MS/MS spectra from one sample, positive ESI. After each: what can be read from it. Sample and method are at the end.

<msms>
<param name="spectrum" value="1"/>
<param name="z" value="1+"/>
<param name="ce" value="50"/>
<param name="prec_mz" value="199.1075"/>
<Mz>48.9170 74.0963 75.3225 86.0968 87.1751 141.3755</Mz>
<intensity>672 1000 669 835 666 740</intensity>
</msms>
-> Best ion formula, uncertain: C9H15N2O3+. Some main peaks are unassigned, so the spectrum may be mixed. RT 0.7 min.

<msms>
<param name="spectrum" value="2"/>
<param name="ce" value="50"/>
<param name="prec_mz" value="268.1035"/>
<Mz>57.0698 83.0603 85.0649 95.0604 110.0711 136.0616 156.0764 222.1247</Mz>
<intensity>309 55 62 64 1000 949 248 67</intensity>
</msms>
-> Neutral losses: C5H8O4 to 136.0616. By mass alone: 156.0764 C6H10N3O2+, 136.0616 C5H6N5+, 110.0711 C5H8N3+, 95.0604 C5H7N2+, 83.0603 C4H7N2+, 57.0698 C4H9+. Commonly read as 136.0616 (protonated adenine), 110.0711 (histidine immonium), though other structures fit. RT 2.5 min.

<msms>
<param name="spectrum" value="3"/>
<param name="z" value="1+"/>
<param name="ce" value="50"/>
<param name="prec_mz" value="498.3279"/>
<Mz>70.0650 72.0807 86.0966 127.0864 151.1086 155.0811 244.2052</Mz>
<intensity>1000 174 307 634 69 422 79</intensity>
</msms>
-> By mass alone: 155.0811 C7H11N2O2+, 127.0864 C6H11N2O+, 86.0966 C5H12N+, 72.0807 C4H10N+, 70.0650 C4H8N+. Commonly read as 86.0966 (leucine or isoleucine immonium), 70.0650 (proline immonium), though other structures fit. RT 2.7 min.

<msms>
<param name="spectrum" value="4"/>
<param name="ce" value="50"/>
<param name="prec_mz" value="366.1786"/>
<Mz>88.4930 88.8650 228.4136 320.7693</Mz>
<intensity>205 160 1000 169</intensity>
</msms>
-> Composition C16H29KN3O4+; not identified further. Another ion of the same compound would help confirm this. Some main peaks are unassigned, so the spectrum may be mixed. RT 3.4 min.

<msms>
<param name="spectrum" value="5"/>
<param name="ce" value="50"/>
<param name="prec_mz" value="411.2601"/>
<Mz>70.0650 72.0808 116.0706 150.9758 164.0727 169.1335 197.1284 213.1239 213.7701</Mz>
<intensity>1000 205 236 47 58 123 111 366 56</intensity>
<ion>"C4H8N+" "C4H10N+" "C5H10NO2+" "" "" "C9H17N2O+" "C10H17N2O2+" "C10H17N2O3+" ""</ion>
</msms>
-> Tentatively CC(C)C(N)C(=O)NC(C(=O)N1CCCC1C(=O)N1CCCC1C(=O)O)C(C)C or a related isomer (C20H34N4O5, [M+H]+). Likely class: Polypeptides. Confidence 0.54. RT 4.7 min.
Possible structures for C20H34N4O5 [M+H]+ (probability): CC(C)C(N)C(=O)NC(C(=O)N1CCCC1C(=O)N1CCCC1C(=O)O)C(C)C 54% | something else 46%

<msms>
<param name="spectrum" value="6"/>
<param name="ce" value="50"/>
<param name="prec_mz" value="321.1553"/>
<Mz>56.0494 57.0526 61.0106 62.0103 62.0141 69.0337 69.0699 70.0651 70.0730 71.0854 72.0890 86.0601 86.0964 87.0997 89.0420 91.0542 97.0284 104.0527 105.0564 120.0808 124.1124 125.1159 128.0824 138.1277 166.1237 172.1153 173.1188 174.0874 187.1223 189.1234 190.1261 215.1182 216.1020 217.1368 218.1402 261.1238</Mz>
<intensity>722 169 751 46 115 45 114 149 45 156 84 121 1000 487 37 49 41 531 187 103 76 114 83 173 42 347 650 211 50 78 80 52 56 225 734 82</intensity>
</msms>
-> By mass alone: 174.0874 C6H12N3O3+, 138.1277 C9H16N+, 124.1124 C8H14N+, 120.0808 C8H10N+, 86.0964 C5H12N+, 86.0601 C4H8NO+, 71.0854 C5H11+, 70.0651 C4H8N+, 69.0699 C5H9+, 56.0494 C3H6N+. Commonly read as 86.0964 (leucine or isoleucine immonium), though other structures fit. The spectrum may be mixed. RT 5.3 min.

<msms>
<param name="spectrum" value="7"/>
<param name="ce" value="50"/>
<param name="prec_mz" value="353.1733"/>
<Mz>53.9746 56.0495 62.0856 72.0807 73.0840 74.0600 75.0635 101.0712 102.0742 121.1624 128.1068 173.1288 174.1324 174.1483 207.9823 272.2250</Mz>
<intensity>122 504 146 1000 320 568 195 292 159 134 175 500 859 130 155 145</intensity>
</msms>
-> By mass alone: 174.1483 C9H20NO2+, 173.1288 C8H17N2O2+, 128.1068 C7H14NO+, 101.0712 C4H9N2O+, 74.0600 C3H8NO+, 72.0807 C4H10N+, 56.0495 C3H6N+. RT 6.1 min.

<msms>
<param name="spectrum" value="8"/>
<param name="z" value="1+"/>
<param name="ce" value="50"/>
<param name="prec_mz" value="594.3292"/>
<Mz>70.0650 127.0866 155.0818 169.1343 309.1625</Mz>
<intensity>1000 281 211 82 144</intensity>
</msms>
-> By mass alone: 155.0818 C7H11N2O2+, 127.0866 C6H11N2O+, 70.0650 C4H8N+. Commonly read as 70.0650 (proline immonium), though other structures fit. RT 6.2 min.

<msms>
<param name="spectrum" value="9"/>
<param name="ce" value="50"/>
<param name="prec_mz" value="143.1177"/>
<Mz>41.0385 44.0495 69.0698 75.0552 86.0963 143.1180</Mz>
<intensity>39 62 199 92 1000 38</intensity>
<ion>"" "C2H6N+" "C5H9+" "C2H7N2O+" "C5H12N+" "precursor"</ion>
</msms>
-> C7H15N2O+; most likely C7H14N2O as [M+H]+. No structure assigned. Likely class: Carboxylic acids and derivatives. Confidence 0.87. RT 6.9 min.

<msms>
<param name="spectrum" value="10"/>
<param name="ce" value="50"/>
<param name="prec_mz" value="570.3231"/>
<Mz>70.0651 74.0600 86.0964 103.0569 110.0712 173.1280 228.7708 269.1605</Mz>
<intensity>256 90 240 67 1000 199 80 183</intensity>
<ion>"C4H8N+" "C3H8NO+" "C5H12N+" "" "C5H8N3+" "C8H17N2O2+" "" "C12H21N4O3+"</ion>
</msms>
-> Best ion formula, uncertain: C25H44N7O8+. Confidence 0.72. RT 6.9 min.

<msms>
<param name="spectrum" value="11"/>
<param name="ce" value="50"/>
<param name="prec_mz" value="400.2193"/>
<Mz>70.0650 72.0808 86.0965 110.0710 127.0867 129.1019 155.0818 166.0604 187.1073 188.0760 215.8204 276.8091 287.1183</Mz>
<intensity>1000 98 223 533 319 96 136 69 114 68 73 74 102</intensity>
<ion>"C4H8N+" "C4H10N+" "C5H12N+" "C5H8N3+" "C6H11N2O+" "C6H13N2O+" "C7H11N2O2+" "C7H8N3O2+" "C8H15N2O3+" "" "" "" ""</ion>
</msms>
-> Best ion formula, uncertain: C17H30N5O6+. Confidence 0.87. RT 7.8 min.

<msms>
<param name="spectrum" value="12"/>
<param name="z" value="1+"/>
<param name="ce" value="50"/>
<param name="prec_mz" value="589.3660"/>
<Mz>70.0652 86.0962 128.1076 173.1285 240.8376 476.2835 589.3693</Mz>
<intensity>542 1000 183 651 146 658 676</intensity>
<ion>"C4H8N+" "C5H12N+" "C7H14NO+" "C8H17N2O2+" "" "" "precursor"</ion>
</msms>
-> C25H49N8O8+; most likely C25H48N8O8 as [M+H]+. No structure assigned. Likely class: Carboxylic acids and derivatives. This scan alone may not settle the call. Confidence 0.92. RT 7.8 min.

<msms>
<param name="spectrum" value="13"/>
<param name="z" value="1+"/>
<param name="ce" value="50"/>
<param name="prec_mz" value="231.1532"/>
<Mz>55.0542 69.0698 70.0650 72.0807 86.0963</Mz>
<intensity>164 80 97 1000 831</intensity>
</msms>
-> By mass alone: 86.0963 C5H12N+, 72.0807 C4H10N+, 70.0650 C4H8N+, 69.0698 C5H9+, 55.0542 C4H7+. Commonly read as 86.0963 (leucine or isoleucine immonium), though other structures fit. The spectrum may be mixed. RT 7.9 min.

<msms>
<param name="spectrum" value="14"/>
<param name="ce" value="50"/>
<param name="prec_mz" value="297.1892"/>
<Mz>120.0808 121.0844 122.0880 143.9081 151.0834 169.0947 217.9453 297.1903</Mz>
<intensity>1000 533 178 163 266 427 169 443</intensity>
<ion>"C8H10N+" "" "" "" "" "C6H14N2NaO2+" "" "precursor"</ion>
</msms>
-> Best ion formula, uncertain: C12H26N4NaO3+. This scan alone may not settle the call. Confidence 0.82. RT 8.6 min.

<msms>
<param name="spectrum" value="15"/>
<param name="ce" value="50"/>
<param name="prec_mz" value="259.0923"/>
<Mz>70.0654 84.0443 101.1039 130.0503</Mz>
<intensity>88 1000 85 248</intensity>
<ion>"C4H8N+" "C4H6NO+" "" "C5H8NO3+"</ion>
</msms>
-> Composition C10H15N2O6+; not identified further. Likely class: Carboxylic acids and derivatives. Confidence 1.00. RT 9.0 min.
Possible structures (probability): .gamma.-Glutamyl-L-glutamic Acid, NC(CCC(=O)NC(CCC(=O)O)C(=O)O)C(=O)O as [M+H-H2O]+ 30% | PyroGlu-Glu, O=C(O)CCC(NC(=O)C1CCC(=O)N1)C(=O)O as [M+H]+ 6% | something else 64%

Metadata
Species: Escherichia coli
Instrument: Thermo Orbitrap Exploris 240
Sample metadata: treatment: untreated growth control; material: culture supernatant; time: 2 h; strain: clinical isolate; timepoint: 2h; sample source: E coli bacteria medium supernatant
Study: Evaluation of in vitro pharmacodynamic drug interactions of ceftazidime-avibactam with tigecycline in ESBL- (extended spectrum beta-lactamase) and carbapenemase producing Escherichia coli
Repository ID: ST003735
